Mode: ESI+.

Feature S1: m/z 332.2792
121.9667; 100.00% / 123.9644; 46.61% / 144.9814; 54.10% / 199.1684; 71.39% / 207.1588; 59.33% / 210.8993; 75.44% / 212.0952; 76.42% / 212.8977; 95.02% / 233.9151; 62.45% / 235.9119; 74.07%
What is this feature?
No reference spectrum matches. No formula scored well. Retention 1.0 min.

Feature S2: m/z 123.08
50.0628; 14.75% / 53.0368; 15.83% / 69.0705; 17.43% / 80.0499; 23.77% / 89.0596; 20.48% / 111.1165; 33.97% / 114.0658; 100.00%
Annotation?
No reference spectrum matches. No formula scored well. By mass alone: 80.0499 C5H6N+. Retention 1.8 min.

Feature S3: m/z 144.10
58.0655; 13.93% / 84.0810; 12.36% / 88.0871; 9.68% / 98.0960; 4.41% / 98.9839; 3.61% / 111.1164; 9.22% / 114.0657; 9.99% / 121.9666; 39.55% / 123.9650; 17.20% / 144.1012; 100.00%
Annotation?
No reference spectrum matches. No formula scored well. By mass alone: 98.0960 C6H12N+, 88.0871 C3H10N3+. Retention 2.0 min.

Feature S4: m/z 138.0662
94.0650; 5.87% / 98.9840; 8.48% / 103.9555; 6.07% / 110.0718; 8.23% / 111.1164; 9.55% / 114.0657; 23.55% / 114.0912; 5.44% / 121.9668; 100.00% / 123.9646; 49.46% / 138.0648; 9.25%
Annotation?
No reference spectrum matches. No formula scored well. By mass alone: 110.0718 C5H8N3+, 94.0650 C6H8N+. Retention 2.3 min.

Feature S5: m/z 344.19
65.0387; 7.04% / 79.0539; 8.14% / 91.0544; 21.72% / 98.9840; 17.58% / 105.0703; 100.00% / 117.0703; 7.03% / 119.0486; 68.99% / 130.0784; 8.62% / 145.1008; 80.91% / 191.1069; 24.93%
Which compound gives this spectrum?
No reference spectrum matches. No formula scored well. By mass alone: 145.1008 C11H13+, 117.0703 C9H9+, 105.0703 C8H9+, 91.0544 C7H7+, 79.0539 C6H7+, 65.0387 C5H5+. Retention 3.6 min.

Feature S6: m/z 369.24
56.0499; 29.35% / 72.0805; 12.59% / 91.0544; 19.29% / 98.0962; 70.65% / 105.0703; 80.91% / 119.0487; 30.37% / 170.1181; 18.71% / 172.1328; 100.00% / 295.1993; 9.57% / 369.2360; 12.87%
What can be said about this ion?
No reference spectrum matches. No formula scored well. By mass alone: 172.1328 C9H18NO2+, 170.1181 C9H16NO2+, 105.0703 C8H9+, 98.0962 C6H12N+, 91.0544 C7H7+, 72.0805 C4H10N+, 56.0499 C3H6N+. Retention 3.7 min.

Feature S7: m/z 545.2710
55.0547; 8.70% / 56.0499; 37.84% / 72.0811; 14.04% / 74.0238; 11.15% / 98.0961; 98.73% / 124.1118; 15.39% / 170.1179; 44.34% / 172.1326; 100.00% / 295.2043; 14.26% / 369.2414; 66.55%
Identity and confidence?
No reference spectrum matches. No formula scored well. By mass alone: 170.1179 C9H16NO2+, 124.1118 C8H14N+, 98.0961 C6H12N+, 74.0238 C2H4NO2+, 72.0811 C4H10N+, 56.0499 C3H6N+, 55.0547 C4H7+. Retention 3.8 min.

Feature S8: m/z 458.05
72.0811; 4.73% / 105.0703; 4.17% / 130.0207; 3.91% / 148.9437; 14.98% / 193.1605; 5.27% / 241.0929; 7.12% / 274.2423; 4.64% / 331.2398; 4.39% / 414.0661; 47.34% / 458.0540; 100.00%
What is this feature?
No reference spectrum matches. No formula scored well. By mass alone: 105.0703 C8H9+, 72.0811 C4H10N+. Retention 3.9 min.

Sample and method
Species: Homo sapiens
Instrument: Q Exactive
Preparation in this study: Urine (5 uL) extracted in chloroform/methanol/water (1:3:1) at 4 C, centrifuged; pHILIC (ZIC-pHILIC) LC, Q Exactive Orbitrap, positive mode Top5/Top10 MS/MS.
Smoking: NonSmoker
Clinical group: resistant hypertension patients
Method: pHILIC, Q Exactive, positive mode MS/MS
Material: urine
Extract: chloroform/methanol/water (1:3:1)
Title: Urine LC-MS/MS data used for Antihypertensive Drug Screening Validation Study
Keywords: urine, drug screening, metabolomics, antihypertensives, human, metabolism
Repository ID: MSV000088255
